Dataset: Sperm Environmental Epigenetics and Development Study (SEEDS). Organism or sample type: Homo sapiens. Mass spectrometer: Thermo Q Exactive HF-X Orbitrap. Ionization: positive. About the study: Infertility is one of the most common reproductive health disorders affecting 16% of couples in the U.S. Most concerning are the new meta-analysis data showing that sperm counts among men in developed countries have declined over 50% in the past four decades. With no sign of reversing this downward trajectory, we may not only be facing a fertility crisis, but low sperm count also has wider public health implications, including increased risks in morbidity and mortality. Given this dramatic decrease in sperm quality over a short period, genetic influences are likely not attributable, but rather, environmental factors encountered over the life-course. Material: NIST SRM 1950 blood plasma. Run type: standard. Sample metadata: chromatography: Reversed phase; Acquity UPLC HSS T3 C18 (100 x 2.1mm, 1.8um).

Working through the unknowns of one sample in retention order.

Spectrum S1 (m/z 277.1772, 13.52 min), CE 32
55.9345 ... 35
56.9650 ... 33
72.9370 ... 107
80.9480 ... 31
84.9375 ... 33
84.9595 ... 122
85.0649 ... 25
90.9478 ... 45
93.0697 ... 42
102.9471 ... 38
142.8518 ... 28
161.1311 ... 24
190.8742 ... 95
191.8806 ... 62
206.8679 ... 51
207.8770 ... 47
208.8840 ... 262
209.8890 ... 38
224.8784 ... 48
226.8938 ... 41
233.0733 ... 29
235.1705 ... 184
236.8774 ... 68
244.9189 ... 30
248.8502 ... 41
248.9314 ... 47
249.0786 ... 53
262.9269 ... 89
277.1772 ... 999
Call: Best ion formula, uncertain: C15H26NaO3+. Another ion of the same compound would help confirm this.

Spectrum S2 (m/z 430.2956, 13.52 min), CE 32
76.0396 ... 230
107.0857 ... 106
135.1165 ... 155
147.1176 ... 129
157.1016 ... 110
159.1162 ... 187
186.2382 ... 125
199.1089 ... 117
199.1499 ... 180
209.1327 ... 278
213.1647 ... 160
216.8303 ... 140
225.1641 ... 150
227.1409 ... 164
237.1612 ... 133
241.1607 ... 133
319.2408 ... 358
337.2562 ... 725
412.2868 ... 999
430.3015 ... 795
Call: By mass alone: 157.1016 C12H13+, 135.1165 C10H15+, 107.0857 C8H11+, 76.0396 C2H6NO2+.

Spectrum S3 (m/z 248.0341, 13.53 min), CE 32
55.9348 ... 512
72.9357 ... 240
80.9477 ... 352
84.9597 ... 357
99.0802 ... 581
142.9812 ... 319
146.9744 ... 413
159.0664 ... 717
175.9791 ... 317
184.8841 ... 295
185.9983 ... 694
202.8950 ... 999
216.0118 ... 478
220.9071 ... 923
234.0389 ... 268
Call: Reads as inorganic or metal-containing ion. The spectrum may be mixed.

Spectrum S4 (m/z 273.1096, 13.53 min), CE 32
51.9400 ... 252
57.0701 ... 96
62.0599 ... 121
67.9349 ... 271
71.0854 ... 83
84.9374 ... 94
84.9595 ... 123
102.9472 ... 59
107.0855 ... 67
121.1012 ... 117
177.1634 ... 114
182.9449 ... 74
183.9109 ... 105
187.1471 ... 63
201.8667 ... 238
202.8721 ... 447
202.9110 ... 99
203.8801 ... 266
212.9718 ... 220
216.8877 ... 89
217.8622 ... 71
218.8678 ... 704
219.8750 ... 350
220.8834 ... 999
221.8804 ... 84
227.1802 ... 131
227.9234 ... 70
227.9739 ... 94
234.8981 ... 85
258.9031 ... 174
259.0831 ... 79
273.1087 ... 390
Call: Reads as inorganic or metal-containing ion. The spectrum may be mixed.

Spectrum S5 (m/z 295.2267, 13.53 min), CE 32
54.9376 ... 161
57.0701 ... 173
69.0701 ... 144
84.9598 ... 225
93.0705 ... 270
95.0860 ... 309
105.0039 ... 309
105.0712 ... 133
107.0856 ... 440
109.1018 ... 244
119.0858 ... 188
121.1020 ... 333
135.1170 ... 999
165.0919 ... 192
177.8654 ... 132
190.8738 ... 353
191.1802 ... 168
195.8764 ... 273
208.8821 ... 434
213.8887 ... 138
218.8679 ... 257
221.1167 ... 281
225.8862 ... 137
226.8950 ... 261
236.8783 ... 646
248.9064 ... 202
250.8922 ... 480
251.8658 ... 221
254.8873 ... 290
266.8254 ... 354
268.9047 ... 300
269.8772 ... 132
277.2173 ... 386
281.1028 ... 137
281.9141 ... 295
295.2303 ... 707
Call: Mass differences fit H2O to 277.2173. By mass alone: 135.1170 C10H15+, 119.0858 C9H11+, 109.1018 C8H13+, 107.0856 C8H11+, 95.0860 C7H11+, 93.0705 C7H9+, 69.0701 C5H9+, 57.0701 C4H9+. The spectrum may be mixed.

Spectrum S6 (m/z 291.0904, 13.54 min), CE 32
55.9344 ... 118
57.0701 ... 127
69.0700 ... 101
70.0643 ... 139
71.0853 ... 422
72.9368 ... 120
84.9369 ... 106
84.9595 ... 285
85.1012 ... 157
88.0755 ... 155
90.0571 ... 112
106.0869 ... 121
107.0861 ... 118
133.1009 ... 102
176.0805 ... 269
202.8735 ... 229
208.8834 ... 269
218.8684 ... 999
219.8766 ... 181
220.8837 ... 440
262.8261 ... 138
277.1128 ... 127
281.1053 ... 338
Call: By mass alone: 133.1009 C10H13+, 107.0861 C8H11+, 88.0755 C4H10NO+, 85.1012 C6H13+, 71.0853 C5H11+, 69.0700 C5H9+, 57.0701 C4H9+. The spectrum may be mixed.

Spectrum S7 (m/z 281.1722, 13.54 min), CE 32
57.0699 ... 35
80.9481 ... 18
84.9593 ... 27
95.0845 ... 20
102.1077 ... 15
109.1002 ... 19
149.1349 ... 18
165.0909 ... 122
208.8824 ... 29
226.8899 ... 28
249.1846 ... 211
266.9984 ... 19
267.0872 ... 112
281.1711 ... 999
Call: Best ion formula, uncertain: C14H26NaO4+. The call may need more than this one scan.

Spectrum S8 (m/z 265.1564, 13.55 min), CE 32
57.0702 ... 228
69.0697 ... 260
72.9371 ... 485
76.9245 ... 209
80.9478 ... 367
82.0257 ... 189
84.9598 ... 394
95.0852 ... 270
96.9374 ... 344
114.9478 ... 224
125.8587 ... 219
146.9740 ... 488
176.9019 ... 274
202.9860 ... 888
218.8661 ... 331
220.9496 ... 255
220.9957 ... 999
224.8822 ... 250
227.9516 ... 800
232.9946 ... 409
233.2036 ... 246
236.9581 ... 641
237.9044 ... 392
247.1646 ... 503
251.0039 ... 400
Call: Best ion formula, uncertain: C14H26KO2+. Another ion of the same compound would help confirm this. The spectrum may be mixed.
